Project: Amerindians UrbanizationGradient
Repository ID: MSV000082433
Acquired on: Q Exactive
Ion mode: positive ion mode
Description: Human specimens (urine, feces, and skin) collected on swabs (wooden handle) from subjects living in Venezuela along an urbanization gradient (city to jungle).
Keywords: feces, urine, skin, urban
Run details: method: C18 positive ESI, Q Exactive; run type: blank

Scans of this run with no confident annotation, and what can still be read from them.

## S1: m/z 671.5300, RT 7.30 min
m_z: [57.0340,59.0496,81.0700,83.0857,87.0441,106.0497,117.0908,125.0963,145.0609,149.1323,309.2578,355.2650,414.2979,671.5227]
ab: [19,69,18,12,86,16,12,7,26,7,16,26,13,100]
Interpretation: Small ions: 149.1323 C11H17+, 145.0609 C5H9N2O3+, 106.0497 C3H8NO3+, 87.0441 C4H7O2+, 83.0857 C6H11+, 81.0700 C6H9+, 59.0496 C3H7O+, 57.0340 C3H5O+.

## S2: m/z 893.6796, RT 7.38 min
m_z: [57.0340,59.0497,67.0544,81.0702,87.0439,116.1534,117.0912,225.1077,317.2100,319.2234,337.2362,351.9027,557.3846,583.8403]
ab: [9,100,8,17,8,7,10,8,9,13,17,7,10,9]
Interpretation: Small ions: 87.0439 C4H7O2+, 81.0702 C6H9+, 67.0544 C5H7+, 59.0497 C3H7O+, 57.0340 C3H5O+.

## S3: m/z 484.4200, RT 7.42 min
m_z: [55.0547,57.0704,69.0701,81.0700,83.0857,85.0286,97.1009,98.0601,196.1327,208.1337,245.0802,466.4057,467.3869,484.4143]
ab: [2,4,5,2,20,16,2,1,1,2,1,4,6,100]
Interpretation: Small ions: 97.1009 C7H13+, 85.0286 C4H5O2+, 83.0857 C6H11+, 81.0700 C6H9+, 69.0701 C5H9+, 57.0704 C4H9+, 55.0547 C4H7+. Candidate ion formulas, none certain: C29H58NO2S+ (score 0.12, explains 78%).

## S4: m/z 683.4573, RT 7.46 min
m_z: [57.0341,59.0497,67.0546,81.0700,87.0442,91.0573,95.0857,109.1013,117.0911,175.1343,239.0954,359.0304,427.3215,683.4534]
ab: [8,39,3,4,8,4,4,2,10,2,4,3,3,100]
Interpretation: Small ions: 109.1013 C8H13+, 95.0857 C7H11+, 87.0442 C4H7O2+, 81.0700 C6H9+, 67.0546 C5H7+, 59.0497 C3H7O+, 57.0341 C3H5O+.

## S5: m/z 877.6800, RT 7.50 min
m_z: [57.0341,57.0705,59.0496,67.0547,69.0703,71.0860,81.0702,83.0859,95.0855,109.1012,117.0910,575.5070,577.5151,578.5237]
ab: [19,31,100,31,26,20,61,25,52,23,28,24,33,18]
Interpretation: Best ion formula, uncertain: C50H94NaO10+. This ion alone may not settle the call. Estimated probability 0.55.
Peaks:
  577.5151 C35H70NaO4+
  575.5070 C37H67O4+
  117.0910 C6H13O2+
  109.1012 C8H13+
  95.0855 C7H11+
  83.0859 C6H11+
  81.0702 C6H9+
  71.0860 C5H11+
  69.0703 C5H9+
  67.0547 C5H7+
  59.0496 C3H7O+
  57.0705 C4H9+
  57.0341 C3H5O+

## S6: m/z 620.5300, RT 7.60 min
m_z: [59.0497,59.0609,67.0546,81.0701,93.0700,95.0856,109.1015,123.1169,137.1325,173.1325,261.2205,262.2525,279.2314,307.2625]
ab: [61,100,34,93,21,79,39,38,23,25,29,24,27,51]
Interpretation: Small ions: 173.1325 C13H17+, 137.1325 C10H17+, 123.1169 C9H15+, 109.1015 C8H13+, 95.0856 C7H11+, 93.0700 C7H9+, 81.0701 C6H9+, 67.0546 C5H7+, 59.0609 C2H7N2+, 59.0497 C3H7O+.

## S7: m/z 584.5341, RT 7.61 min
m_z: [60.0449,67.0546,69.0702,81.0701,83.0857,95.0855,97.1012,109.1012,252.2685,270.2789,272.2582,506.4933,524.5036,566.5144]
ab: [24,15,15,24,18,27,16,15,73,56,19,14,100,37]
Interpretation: Small ions: 109.1012 C8H13+, 97.1012 C7H13+, 95.0855 C7H11+, 83.0857 C6H11+, 81.0701 C6H9+, 69.0702 C5H9+, 67.0546 C5H7+, 60.0449 C2H6NO+.

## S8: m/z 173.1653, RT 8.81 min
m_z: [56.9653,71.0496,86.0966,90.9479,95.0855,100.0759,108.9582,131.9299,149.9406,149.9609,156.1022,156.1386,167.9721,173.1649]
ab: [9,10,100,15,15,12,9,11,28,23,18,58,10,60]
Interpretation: Precursor loses NH3 to 156.1386. Candidate ion formulas, none certain: C9H21N2O+ (score 0.71, explains 40%). If right, neutral C9H20N2O, [M+H]+. Assuming C9H21N2O+: peaks explained: 156.1386 C9H18NO+, 100.0759 C5H10NO+, 95.0855 C7H11+, 86.0966 C5H12N+, 71.0496 C4H7O+.

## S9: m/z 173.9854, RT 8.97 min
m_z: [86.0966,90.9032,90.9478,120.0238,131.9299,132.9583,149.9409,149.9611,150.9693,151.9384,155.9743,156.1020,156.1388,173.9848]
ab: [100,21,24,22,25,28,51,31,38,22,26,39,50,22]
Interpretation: Precursor loses H2O to 155.9743.
